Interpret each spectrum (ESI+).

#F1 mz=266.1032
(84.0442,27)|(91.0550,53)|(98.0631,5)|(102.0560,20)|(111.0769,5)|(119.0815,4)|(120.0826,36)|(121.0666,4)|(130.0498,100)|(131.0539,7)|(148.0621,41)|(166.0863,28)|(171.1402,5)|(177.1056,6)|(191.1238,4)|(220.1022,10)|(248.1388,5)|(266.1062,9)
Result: Likely N-Phenylacetylglutamic acid, O=C(O)CCC(NC(=O)Cc1ccccc1)C(=O)O (C13H15NO5, [M+H]+). Class: Carboxylic acids and derivatives. RT = 2.3 min.
Peaks:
- 84.0442 C4H6NO+
- 91.0550 C7H7+ benzyl/tropylium
- 102.0560 C4H8NO2+
- 130.0498 C5H8NO3+
- 148.0621 C5H10NO4+ from *NC(CCC(=O)O)C(=O)O
- 166.0863 C9H12NO2+
- 266.1062 C13H16NO5+ (precursor)
Structure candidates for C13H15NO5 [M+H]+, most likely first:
- 0.81 N-Phenylacetylglutamic acid, O=C(O)CCC(NC(=O)Cc1ccccc1)C(=O)O
- 0.19 not listed

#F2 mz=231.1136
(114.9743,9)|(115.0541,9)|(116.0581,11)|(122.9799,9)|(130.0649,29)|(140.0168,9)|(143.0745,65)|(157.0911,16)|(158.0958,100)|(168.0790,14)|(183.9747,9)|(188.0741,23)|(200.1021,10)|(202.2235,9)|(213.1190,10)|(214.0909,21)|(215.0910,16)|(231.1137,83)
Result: Ion formula C13H15N2O2+; adduct and structure open. RT = 1.6 min

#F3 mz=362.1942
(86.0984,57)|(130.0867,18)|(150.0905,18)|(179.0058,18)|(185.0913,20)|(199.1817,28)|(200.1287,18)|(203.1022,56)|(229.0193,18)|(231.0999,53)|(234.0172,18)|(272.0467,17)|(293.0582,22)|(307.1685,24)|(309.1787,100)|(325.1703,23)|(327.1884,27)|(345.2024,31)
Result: No formula scored well. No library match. RT = 1.6 min

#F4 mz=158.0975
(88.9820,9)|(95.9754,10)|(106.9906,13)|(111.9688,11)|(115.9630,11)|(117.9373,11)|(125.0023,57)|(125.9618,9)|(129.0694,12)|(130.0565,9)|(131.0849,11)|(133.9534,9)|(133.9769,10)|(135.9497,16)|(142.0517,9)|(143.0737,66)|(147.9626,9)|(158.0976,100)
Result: Ion formula C11H12N+; adduct and structure open. This scan alone may not settle the call. RT = 2.1 min

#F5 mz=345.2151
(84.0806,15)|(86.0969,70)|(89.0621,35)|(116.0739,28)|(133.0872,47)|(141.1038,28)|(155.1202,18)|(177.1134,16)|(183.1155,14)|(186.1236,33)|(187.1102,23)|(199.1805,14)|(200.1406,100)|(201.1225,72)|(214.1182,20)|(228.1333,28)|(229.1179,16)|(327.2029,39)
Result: Best ion formula, uncertain: C15H29N4O5+. RT = 2.2 min.
Peaks:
- 84.0806 C5H10N+
- 86.0969 C5H12N+
- 133.0872 C6H13O3+
- 141.1038 C7H13N2O+
- 177.1134 C8H17O4+
- 200.1406 C9H18N3O2+
- 327.2029 C15H27N4O4+

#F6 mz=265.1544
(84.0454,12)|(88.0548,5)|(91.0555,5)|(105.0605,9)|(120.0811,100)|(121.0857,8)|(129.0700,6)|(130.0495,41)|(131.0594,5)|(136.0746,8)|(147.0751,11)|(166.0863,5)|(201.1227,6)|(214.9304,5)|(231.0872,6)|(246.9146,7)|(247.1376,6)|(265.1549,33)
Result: Fragments with one fitting formula: 129.0700 C10H9+, 120.0811 C8H10N+, 91.0555 C7H7+, 84.0454 C4H6NO+. Often a marker: 120.0811 (phenylalanine immonium); isomers are possible. No formula scored well. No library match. RT = 1.7 min

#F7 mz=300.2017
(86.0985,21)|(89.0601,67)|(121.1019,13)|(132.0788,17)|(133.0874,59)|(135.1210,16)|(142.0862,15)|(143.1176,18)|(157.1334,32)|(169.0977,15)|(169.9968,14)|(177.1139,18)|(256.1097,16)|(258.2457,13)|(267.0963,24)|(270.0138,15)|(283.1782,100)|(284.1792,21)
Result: Best ion formula, uncertain: C12H30NO7+. Another ion of the same compound would help confirm this. Some main peaks are unassigned, so the spectrum may be mixed. RT = 2.1 min

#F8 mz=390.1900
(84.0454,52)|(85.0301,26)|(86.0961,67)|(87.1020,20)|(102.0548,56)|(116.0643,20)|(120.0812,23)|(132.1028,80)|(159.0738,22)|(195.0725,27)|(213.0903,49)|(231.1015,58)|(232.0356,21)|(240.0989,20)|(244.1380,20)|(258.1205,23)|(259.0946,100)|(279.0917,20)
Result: Fragments with one fitting formula: 132.1028 C6H14NO2+, 120.0812 C8H10N+, 102.0548 C4H8NO2+, 86.0961 C5H12N+, 84.0454 C4H6NO+. Often a marker: 120.0812 (phenylalanine immonium), 86.0961 (leucine or isoleucine immonium), 84.0454 (glutamate or glutamine fragment); isomers are possible. No formula scored well. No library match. RT = 1.6 min

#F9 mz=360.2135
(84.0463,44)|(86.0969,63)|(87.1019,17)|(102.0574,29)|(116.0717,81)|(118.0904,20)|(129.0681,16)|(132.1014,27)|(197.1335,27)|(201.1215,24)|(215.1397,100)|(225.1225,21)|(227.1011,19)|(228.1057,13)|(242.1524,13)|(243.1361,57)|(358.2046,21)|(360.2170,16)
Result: Ion C16H30N3O6+, likely [M+H]+ of C16H29N3O6; structure open. This scan alone may not settle the call. RT = 2.3 min.
Peaks:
- 86.0969 C5H12N+
- 116.0717 C5H10NO2+
- 197.1335 C15H17+
- 215.1397 C10H19N2O3+
- 243.1361 C11H19N2O4+
- 360.2170 C16H30N3O6+ (precursor)

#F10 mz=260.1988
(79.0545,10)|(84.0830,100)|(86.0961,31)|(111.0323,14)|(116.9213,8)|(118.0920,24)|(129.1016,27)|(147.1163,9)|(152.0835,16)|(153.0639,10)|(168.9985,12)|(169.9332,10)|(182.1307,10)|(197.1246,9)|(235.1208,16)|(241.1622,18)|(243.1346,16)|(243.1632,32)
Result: Fragments with one fitting formula: 86.0961 C5H12N+, 79.0545 C6H7+. Often a marker: 86.0961 (leucine or isoleucine immonium); isomers are possible. No formula scored well. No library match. RT = 1.8 min

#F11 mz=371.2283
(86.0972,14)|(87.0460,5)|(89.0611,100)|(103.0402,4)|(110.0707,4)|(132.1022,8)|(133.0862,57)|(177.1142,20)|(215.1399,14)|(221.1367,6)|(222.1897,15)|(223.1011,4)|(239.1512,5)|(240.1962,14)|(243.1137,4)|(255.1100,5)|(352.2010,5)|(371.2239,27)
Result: Fragments with one fitting formula: 89.0611 C4H9O2+, 86.0972 C5H12N+. Often a marker: 89.0611 (polyethylene glycol unit); isomers are possible. No formula scored well. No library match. RT = 2.4 min

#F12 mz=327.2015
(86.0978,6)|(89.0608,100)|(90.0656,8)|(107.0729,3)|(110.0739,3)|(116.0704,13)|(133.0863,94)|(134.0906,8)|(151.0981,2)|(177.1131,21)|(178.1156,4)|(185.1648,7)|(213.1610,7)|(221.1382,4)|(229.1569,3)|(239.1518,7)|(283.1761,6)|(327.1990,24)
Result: heptaethylene glycol, OCCOCCOCCOCCOCCOCCOCCO; C14H30O8, [M+H]+. No standard was run. Class: Organooxygen compounds. This scan alone may not settle the call. RT = 2.3 min.
Peaks:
- 89.0608 C4H9O2+ from *CCOCCO
- 133.0863 C6H13O3+ from *CCOCCOCCO
- 177.1131 C8H17O4+ from *CCOCCOCCOCCO
- 283.1761 C12H27O7+
Structure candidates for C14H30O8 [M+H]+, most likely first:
- 0.92 heptaethylene glycol, OCCOCCOCCOCCOCCOCCOCCO
- 0.08 not listed

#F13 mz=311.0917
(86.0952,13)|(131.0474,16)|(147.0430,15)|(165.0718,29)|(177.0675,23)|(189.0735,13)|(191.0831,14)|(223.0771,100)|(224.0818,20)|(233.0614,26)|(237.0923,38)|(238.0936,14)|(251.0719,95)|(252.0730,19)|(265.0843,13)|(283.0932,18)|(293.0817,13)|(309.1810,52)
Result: Mass differences fit H2O to 293.0817, C2H4O2 to 251.0719, C2H2O3 to 237.0923. Fragments with one fitting formula: 165.0718 C13H9+. No formula scored well. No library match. RT = 2.7 min

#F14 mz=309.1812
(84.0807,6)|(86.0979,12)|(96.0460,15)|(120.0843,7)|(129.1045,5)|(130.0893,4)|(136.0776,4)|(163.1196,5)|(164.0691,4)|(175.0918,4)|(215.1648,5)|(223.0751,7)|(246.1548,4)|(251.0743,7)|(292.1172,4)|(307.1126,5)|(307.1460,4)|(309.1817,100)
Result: Best ion formula, uncertain: C16H25N2O4+. This spectrum alone may not be enough to confirm it. RT = 2.7 min

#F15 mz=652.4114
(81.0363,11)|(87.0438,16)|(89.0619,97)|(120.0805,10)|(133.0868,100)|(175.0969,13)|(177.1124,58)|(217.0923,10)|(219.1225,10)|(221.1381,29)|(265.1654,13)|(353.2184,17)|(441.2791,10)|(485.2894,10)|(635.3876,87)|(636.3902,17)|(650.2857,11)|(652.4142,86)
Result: Best ion formula, uncertain: C28H62NO15+. Another ion of the same compound would help confirm this. RT = 2.6 min.
Peaks:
- 87.0438 C4H7O2+
- 133.0868 C6H13O3+
- 175.0969 C8H15O4+
- 177.1124 C8H17O4+
- 265.1654 C12H25O6+
- 353.2184 C16H33O8+
- 635.3876 C28H59O15+
- 652.4142 C28H62NO15+ (precursor)

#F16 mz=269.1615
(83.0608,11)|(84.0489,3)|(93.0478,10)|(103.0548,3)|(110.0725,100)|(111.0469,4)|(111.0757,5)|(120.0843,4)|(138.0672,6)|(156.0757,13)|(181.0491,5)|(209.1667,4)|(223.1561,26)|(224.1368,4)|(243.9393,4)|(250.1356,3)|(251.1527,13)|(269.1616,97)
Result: Tentatively Histidinyl-Isoleucine, CCC(C)C(NC(=O)C(N)Cc1c[nH]cn1)C(=O)O or a related isomer (C12H20N4O3, [M+H]+). Class: Carboxylic acids and derivatives. RT = 1.7 min.
Peaks:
- 83.0608 C4H7N2+
- 110.0725 C5H8N3+
- 138.0672 C6H8N3O+
- 223.1561 C11H19N4O+
- 251.1527 C12H19N4O2+
- 269.1616 C12H21N4O3+ (precursor)
Structure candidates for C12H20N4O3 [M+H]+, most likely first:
- 0.15 Histidinyl-Isoleucine, CCC(C)C(NC(=O)C(N)Cc1c[nH]cn1)C(=O)O
- 0.11 Histidinyl-Leucine, CC(C)CC(NC(=O)C(N)Cc1c[nH]cn1)C(=O)O
- 0.74 not listed

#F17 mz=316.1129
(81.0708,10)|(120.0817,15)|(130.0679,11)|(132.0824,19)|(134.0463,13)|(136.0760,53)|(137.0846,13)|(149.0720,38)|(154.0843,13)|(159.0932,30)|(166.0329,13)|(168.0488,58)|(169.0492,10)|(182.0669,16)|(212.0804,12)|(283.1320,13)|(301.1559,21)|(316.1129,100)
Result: [M+H]+ of C16H17N3O2S; best candidate, uncertain: Omeprazole 4-desmethylthioether, COc1ccc2nc(SCc3[nH]cc(C)c(=O)c3C)[nH]c2c1. Class: Benzimidazoles. RT = 2.7 min.
Peaks:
- 81.0708 C6H9+
- 120.0817 C8H10N+
- 132.0824 C9H10N+
- 136.0760 C8H10NO+
- 137.0846 C8H11NO+•
- 149.0720 C8H9N2O+
- 159.0932 C10H11N2+
- 166.0329 C8H8NOS+
- 168.0488 C8H10NOS+
- 283.1320 C16H17N3O2+•
- 316.1129 C16H18N3O2S+ (precursor)
Structure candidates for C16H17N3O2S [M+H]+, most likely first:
- 0.58 Omeprazole 4-desmethylthioether, COc1ccc2nc(SCc3[nH]cc(C)c(=O)c3C)[nH]c2c1
- 0.42 not listed

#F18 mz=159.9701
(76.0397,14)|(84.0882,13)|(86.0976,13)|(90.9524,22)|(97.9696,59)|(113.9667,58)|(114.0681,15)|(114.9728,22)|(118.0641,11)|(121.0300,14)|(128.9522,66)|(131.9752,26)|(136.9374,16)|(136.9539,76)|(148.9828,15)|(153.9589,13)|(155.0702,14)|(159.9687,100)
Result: Mass differences fit CO to 131.9752. No formula scored well. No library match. RT = 1.8 min

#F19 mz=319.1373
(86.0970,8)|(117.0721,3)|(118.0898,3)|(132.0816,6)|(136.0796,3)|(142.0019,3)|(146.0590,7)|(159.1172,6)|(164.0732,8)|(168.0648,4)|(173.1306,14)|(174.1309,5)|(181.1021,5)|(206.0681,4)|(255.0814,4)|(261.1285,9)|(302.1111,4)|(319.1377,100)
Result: Mass differences fit NH3 to 302.1111. Fragments with one fitting formula: 159.1172 C12H15+, 132.0816 C9H10N+, 86.0970 C5H12N+. Often a marker: 86.0970 (leucine or isoleucine immonium); isomers are possible. No formula scored well. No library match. RT = 2.2 min

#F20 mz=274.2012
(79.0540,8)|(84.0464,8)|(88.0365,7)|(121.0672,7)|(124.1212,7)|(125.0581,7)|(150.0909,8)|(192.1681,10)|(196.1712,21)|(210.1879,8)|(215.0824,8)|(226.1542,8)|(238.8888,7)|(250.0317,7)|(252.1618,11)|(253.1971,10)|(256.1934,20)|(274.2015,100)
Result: Best ion formula, uncertain: C14H28NO4+. RT = 2.0 min

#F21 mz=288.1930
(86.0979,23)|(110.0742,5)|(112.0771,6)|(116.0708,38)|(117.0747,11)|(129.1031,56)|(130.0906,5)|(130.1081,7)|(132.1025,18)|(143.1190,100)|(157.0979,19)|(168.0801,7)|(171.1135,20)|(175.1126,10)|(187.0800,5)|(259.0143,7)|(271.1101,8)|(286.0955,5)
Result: Ion C13H26N3O4+, likely [M+H]+ of C13H25N3O4; structure open. Class: Carboxylic acids and derivatives. RT = 2.2 min.
Peaks:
- 112.0771 C6H10NO+
- 116.0708 C5H10NO2+
- 129.1031 C6H13N2O+
- 132.1025 C6H14NO2+
- 143.1190 C7H15N2O+
- 157.0979 C7H13N2O2+
- 171.1135 C8H15N2O2+
- 175.1126 C12H15O+
Structure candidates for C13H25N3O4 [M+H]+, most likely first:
- 0.20 Gly-Ile-Val, CCC(C)C(NC(=O)CN)C(=O)NC(C(=O)O)C(C)C
- 0.18 Gly-Leu-Val, CC(C)CC(NC(=O)CN)C(=O)NC(C(=O)O)C(C)C
- 0.04 Gly-Val-Leu, CC(C)CC(NC(=O)C(NC(=O)CN)C(C)C)C(=O)O
- 0.58 not listed

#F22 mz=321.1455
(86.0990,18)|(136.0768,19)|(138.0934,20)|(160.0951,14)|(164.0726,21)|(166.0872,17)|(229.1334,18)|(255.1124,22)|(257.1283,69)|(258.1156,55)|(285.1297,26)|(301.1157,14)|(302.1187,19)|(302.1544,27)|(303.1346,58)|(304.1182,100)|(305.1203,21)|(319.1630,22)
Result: Best ion formula, uncertain: C16H21N2O5+. RT = 2.7 min.
Peaks:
- 136.0768 C8H10NO+
- 166.0872 C9H12NO2+
- 255.1124 C12H17NO5+•
- 257.1283 C12H19NO5+•
- 303.1346 C16H19N2O4+
- 304.1182 C16H18NO5+

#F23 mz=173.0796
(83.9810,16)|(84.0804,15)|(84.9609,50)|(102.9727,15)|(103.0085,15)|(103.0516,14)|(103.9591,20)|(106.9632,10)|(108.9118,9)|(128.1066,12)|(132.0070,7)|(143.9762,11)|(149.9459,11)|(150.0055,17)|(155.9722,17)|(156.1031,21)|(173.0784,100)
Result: No formula scored well. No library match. RT = 1.8 min

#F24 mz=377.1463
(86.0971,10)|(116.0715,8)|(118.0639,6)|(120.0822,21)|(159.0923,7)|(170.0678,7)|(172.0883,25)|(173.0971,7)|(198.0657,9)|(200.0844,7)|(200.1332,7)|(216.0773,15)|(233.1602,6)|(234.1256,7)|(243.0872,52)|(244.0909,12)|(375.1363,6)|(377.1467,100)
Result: [M+H]+ of C17H20N4O6; best candidate, uncertain: Riboflavin, Cc1cc2nc3c(=O)[nH]c(=O)nc-3n(CC(O)C(O)C(O)CO)c2cc1C. Class: Pteridines and derivatives. RT = 2.4 min.
Peaks:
- 86.0971 C5H12N+
- 116.0715 C5H10NO2+
- 120.0822 C8H10N+
- 159.0923 C10H11N2+
- 170.0678 C4H12NO6+
- 172.0883 C10H10N3+
- 173.0971 C12H13O+
- 198.0657 C8H10N2O4+•
- 200.0844 C13H12O2+•
- 216.0773 C11H10N3O2+
- 234.1256 C12H16N3O2+
- 243.0872 C11H15O6+
- 377.1467 C17H21N4O6+ (precursor)
Structure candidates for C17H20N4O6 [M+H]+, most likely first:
- 0.63 Riboflavin, Cc1cc2nc3c(=O)[nH]c(=O)nc-3n(CC(O)C(O)C(O)CO)c2cc1C
- 0.09 Cc1cc2nc3[nH]c(=O)n(CC(O)C(O)C(O)CO)c(=O)c3nc2cc1C
- 0.08 Cc1cc2nc(-c3nnco3)c(=O)n(CC(O)C(O)C(O)CO)c2cc1C
- 0.05 Cc1cccc2c1nc1c(=O)n(C)c(=O)nc-1n2CC(O)C(O)C(O)CO
- 0.03 Cc1cc2nc3c(=O)[nH]c(=O)[nH]c3nc2cc1CCC(O)C(O)C(O)CO
- 0.12 not listed

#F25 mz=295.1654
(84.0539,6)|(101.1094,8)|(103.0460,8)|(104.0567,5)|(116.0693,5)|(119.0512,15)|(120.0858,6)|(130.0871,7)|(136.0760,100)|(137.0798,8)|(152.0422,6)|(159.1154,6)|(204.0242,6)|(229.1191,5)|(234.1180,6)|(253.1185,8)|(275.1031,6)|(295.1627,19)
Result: Ion C15H23N2O4+, likely [M+H]+ of C15H22N2O4; structure open. Class: Carboxylic acids and derivatives. RT = 2.2 min.
Peaks:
- 130.0871 C6H12NO2+
- 136.0760 C8H10NO+
- 229.1191 C10H17N2O4+
- 253.1185 C12H17N2O4+

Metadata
Sample origin: Homo sapiens
MS platform: maXis
Study design: Fecal samples from American Gut participants were profiled by untargeted LC-MS/MS to demonstrate feature-based molecular networking. Participants are grouped by how many types of plants they eat per week, and other lifestyle factors are recorded.
Preparation in this study: Fecal extracts analysed by untargeted LC-MS/MS on a Bruker maXis qTOF mass spectrometer.
Method: maXis qTOF LC-MS/MS
Plant types per week: fewer than 5
Material: feces
Data set: Feature-Based Molecular Networking Workshop - American Gut subset with metadata for plant consumption
Keywords: AMG, workshop, feature-based molecular networking
